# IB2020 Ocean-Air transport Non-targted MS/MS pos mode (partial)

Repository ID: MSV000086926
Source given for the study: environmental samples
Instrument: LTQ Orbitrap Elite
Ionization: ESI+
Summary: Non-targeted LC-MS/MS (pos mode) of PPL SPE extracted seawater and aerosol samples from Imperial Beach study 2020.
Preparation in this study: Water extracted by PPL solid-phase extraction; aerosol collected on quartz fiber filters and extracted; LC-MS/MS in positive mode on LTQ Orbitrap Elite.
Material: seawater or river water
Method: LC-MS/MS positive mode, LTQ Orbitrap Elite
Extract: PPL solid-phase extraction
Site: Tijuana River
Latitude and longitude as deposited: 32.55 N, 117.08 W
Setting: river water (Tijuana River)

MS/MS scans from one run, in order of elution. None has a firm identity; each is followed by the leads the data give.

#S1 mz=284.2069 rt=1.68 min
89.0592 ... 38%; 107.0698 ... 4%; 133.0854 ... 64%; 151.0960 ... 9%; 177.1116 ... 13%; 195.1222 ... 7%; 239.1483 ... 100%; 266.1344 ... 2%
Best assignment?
Tentatively 3,6,9,12,15-Pentaoxaheptadecan-1-ol, CCOCCOCCOCCOCCOCCO (C12H26O6, [M+NH4]+).
Ranked candidates for C12H26O6 [M+NH4]+: 3,6,9,12,15-Pentaoxaheptadecan-1-ol, CCOCCOCCOCCOCCOCCO 0.54; not listed 0.46
Peak assignments: 89.0592 C4H9O2+; 133.0854 C6H13O3+; 151.0960 C6H15O4+; 195.1222 C8H19O5+; 239.1483 C10H23O6+

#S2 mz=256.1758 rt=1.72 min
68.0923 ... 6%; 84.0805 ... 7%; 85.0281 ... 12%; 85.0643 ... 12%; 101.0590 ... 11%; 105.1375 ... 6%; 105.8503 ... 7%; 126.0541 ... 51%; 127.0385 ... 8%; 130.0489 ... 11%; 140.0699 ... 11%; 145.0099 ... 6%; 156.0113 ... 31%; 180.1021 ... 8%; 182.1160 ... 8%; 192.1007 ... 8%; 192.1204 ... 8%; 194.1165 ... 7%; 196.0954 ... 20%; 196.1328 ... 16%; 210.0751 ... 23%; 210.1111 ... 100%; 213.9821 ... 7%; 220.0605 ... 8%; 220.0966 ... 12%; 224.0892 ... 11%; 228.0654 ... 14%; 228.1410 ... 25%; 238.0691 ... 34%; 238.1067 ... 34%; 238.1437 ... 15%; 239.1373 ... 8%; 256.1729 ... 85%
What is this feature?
Tentative composition C10H26NO6+. This ion alone may not settle the call.

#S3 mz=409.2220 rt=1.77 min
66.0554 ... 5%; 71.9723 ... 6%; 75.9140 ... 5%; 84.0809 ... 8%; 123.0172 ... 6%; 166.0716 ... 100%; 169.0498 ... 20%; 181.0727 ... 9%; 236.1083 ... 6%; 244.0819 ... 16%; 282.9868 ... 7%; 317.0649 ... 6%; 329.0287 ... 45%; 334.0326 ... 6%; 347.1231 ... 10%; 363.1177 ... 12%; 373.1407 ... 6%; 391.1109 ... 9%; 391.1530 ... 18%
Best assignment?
Low-mass fragments fit 169.0498 C9H5N4+, 166.0716 C6H8N5O+. No formula scored well. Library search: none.

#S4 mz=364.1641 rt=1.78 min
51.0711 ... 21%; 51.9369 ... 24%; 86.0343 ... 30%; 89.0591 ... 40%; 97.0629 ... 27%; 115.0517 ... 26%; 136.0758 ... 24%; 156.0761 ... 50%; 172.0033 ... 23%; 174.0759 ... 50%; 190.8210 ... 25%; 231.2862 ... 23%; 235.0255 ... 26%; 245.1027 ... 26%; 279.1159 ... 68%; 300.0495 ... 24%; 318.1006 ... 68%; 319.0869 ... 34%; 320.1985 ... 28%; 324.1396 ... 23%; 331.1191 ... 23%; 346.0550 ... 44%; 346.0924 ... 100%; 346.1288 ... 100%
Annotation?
Low-mass fragments fit 156.0761 C6H10N3O2+, 89.0591 C4H9O2+. Commonly read as 89.0591 (polyethylene glycol unit), though other structures fit. No formula scored well. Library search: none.

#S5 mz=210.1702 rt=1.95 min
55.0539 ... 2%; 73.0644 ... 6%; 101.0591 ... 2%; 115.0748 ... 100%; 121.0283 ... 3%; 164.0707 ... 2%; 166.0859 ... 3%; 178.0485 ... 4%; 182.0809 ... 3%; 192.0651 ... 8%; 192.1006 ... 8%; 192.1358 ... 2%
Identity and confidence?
Tentative composition C9H24NO4+. This ion alone may not settle the call.
Peak assignments: 73.0644 C4H9O+; 115.0748 C6H11O2+

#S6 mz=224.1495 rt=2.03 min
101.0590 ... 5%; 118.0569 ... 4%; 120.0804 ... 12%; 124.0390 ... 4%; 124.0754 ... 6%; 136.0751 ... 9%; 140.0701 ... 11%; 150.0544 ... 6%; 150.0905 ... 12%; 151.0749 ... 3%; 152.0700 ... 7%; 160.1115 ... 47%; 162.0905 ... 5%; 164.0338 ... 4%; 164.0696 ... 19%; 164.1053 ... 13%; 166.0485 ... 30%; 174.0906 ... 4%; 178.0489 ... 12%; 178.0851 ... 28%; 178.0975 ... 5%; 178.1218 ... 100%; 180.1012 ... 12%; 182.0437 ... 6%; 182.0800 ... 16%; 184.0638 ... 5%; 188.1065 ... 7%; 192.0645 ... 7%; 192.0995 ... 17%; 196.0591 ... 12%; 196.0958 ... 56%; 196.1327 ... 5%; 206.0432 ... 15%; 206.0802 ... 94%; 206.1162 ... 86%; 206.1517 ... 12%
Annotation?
Low-mass fragments fit 152.0700 C8H10NO2+, 150.0905 C9H12NO+. No formula scored well. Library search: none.

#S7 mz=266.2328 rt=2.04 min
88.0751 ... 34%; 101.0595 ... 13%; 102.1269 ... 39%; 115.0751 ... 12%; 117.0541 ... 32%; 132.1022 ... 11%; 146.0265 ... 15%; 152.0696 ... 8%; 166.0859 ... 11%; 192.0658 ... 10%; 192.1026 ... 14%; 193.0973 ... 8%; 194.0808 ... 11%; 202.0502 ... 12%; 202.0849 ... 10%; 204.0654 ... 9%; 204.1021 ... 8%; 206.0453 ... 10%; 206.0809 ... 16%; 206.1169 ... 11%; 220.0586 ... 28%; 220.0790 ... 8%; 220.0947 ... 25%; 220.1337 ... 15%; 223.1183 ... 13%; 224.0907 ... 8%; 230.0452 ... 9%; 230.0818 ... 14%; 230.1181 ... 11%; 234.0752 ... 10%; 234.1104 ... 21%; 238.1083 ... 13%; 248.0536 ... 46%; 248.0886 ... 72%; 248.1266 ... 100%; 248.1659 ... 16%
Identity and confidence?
Tentative composition C13H32NO4+. This spectrum alone may not be enough to confirm it.

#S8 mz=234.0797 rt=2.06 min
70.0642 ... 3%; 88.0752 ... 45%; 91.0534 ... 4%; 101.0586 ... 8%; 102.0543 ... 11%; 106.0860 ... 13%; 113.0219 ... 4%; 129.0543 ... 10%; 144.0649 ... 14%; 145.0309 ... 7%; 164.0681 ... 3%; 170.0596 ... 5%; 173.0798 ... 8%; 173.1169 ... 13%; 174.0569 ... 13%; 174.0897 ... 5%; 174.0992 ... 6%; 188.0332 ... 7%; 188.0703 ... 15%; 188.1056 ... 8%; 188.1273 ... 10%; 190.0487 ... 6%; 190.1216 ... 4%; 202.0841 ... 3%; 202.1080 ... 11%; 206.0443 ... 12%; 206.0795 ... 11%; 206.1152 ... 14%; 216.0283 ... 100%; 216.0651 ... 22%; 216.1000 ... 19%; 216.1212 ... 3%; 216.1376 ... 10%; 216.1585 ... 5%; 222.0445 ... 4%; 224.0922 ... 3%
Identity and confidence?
Tentative composition C9H16NO4S+. A better scan would help confirm this.

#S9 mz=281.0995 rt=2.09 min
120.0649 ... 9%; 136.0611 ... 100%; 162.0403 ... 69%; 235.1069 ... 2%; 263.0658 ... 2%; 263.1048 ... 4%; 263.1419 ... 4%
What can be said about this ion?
Tentatively 3-hydroxy-2-(7H-purin-6-ylcarbamoylamino)butanoic acid, CC(O)C(NC(=O)Nc1ncnc2nc[nH]c12)C(=O)O (C10H12N6O4, [M+H]+).
Ranked candidates for C10H12N6O4 [M+H]+: 3-hydroxy-2-(7H-purin-6-ylcarbamoylamino)butanoic acid, CC(O)C(NC(=O)Nc1ncnc2nc[nH]c12)C(=O)O 0.66; not listed 0.34
Peak assignments: 120.0649 C4H10NO3+; 136.0611 C5H6N5+; 162.0403 C6H4N5O+

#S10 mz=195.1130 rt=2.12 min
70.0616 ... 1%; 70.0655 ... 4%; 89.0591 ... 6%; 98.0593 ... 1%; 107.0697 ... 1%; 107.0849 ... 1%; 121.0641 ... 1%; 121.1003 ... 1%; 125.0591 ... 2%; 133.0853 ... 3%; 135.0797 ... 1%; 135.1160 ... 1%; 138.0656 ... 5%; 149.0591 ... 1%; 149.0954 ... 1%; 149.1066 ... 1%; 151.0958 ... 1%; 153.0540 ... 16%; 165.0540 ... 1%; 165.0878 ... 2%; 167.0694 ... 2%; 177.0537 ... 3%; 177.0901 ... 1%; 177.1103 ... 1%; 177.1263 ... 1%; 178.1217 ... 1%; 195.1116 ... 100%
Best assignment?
Ion C10H15N2O2+, likely [M+H]+ of C10H14N2O2; structure open.

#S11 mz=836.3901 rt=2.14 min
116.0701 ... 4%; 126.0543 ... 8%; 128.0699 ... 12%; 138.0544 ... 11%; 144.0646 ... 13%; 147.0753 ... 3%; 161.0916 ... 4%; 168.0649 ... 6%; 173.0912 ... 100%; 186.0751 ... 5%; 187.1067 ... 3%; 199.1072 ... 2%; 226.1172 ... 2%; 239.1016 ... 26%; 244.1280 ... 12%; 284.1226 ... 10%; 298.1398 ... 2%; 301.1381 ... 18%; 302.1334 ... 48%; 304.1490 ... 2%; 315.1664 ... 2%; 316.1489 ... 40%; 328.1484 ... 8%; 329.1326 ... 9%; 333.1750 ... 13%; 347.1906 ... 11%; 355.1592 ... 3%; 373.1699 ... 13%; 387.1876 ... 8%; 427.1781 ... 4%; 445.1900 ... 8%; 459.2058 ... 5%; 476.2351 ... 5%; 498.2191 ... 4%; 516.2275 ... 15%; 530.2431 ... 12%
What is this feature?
Ion C34H58N7O17+, likely [M+H]+ of C34H57N7O17; structure open. Likely class: Carboxylic acids and derivatives.
Peak assignments: 116.0701 C5H10NO2+; 126.0543 C6H8NO2+; 128.0699 C6H10NO2+; 138.0544 C7H8NO2+; 144.0646 C6H10NO3+; 168.0649 C8H10NO3+; 173.0912 C7H13N2O3+; 186.0751 C8H12NO4+; 239.1016 C11H15N2O4+; 244.1280 C10H18N3O4+; 284.1226 C12H18N3O5+; 301.1381 C13H21N2O6+; 302.1334 C12H20N3O6+; 316.1489 C13H22N3O6+; 328.1484 C14H22N3O6+; 329.1326 C14H21N2O7+; 333.1750 C13H25N4O6+; 347.1906 C14H27N4O6+; 373.1699 C15H25N4O7+

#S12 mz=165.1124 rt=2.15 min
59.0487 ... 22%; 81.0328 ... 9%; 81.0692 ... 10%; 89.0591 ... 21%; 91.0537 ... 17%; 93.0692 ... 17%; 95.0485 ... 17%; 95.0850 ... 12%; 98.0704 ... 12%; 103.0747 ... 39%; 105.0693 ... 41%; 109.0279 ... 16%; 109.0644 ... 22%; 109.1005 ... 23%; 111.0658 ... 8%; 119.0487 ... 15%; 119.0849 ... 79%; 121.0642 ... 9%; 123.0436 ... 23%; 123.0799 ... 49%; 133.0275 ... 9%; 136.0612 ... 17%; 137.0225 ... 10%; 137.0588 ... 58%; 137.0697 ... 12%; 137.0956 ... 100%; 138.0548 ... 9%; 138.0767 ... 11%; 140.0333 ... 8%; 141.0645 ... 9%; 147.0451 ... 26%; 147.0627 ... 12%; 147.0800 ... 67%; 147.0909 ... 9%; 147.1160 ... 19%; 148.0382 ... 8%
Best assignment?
Ion formula C7H17O4+; adduct and structure open.

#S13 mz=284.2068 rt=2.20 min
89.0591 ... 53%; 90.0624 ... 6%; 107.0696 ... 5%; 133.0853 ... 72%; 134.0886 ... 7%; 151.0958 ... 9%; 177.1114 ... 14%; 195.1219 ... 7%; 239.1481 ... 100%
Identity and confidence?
Tentatively 3,6,9,12,15-Pentaoxaheptadecan-1-ol, CCOCCOCCOCCOCCOCCO (C12H26O6, [M+NH4]+).
Ranked candidates for C12H26O6 [M+NH4]+: 3,6,9,12,15-Pentaoxaheptadecan-1-ol, CCOCCOCCOCCOCCOCCO 0.55; not listed 0.45
Peak assignments: 89.0591 C4H9O2+; 107.0696 C4H11O3+; 133.0853 C6H13O3+; 151.0958 C6H15O4+; 195.1219 C8H19O5+; 239.1481 C10H23O6+

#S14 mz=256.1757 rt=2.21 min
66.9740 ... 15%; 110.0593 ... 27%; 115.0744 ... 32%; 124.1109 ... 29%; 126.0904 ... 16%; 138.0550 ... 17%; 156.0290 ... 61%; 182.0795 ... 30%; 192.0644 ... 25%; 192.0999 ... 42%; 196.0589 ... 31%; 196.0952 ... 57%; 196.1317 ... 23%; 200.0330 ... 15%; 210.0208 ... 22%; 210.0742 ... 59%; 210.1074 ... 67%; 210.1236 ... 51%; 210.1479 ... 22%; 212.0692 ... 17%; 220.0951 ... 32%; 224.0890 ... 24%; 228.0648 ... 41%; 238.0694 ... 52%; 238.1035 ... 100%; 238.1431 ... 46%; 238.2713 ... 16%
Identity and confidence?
Tentative composition C10H26NO6+. This ion alone may not settle the call.

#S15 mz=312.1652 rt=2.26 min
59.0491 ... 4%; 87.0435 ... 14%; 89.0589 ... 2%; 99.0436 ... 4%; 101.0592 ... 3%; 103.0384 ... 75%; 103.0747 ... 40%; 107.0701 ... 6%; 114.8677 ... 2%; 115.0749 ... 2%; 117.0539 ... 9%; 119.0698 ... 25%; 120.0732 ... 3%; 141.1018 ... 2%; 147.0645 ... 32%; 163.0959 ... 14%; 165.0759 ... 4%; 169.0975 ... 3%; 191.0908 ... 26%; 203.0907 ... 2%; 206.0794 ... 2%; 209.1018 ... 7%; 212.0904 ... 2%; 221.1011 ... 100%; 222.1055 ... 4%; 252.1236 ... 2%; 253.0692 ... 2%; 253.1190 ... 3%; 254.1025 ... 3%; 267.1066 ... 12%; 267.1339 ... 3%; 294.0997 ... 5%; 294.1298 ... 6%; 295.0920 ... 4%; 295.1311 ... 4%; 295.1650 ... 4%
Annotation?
Ion C12H26NO8+, likely [M+NH4]+ of C12H22O8; structure open.
Ranked candidates for C12H22O8 [M+NH4]+: CCOC(=O)COCCOCCOCCOCC(=O)O 0.07; COC(=O)CCOCCOCCOCCOCC(=O)O 0.03; not listed 0.90
Peak assignments: 87.0435 C4H7O2+; 103.0384 C4H7O3+; 103.0747 C5H11O2+; 107.0701 C4H11O3+; 117.0539 C5H9O3+; 119.0698 C5H11O3+; 147.0645 C6H11O4+; 163.0959 C7H15O4+; 165.0759 C6H13O5+; 191.0908 C8H15O5+; 209.1018 C8H17O6+; 221.1011 C9H17O6+; 267.1066 C10H19O8+

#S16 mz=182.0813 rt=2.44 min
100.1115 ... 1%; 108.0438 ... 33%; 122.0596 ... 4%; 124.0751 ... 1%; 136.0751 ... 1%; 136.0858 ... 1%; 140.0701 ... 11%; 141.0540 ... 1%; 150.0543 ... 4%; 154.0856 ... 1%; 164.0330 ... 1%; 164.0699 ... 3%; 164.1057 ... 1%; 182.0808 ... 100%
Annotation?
Tentatively N-(4-hydroxy-3-methoxyphenyl)acetamide, COc1cc(NC(C)=O)ccc1O (C9H11NO3, [M+H]+).
Ranked candidates for C9H11NO3 [M+H]+: N-(4-hydroxy-3-methoxyphenyl)acetamide, COc1cc(NC(C)=O)ccc1O 0.52; N-(3-hydroxy-4-methoxyphenyl)acetamide, COc1ccc(NC(C)=O)cc1O 0.09; not listed 0.39
Peak assignments: 108.0438 C6H6NO+; 122.0596 C7H8NO+; 140.0701 C7H10NO2+; 150.0543 C8H8NO2+; 154.0856 C8H12NO2+; 164.0699 C9H10NO2+; 182.0808 C9H12NO3+ (precursor)
